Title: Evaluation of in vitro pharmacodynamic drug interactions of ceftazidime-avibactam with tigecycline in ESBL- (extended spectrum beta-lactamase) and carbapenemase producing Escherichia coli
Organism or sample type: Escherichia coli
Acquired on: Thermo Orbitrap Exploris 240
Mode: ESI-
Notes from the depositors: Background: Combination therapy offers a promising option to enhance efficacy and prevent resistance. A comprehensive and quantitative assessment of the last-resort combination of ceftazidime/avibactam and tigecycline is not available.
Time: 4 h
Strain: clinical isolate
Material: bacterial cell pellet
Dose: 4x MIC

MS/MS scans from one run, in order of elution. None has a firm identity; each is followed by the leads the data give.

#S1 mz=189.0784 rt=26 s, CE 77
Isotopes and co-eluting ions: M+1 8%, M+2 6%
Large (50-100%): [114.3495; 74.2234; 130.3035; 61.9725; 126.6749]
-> Best ion formula, uncertain: C9H9N4O-. Another ion of the same compound would help confirm this. Much of the strong signal is not assigned to this ion.

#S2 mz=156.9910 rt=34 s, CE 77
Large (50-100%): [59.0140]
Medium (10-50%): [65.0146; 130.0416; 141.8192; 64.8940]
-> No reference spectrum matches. No formula scored well. Mass differences fit H3PO4 to 59.0140. The spectrum may be mixed.

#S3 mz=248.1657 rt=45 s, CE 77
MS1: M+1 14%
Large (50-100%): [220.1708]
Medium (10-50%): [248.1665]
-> Best ion formula, uncertain: C15H22NO2-. (p = 0.81).
Assigned peaks: 220.1708: C14H22NO- (CO lost); 248.1665: C15H22NO2- precursor
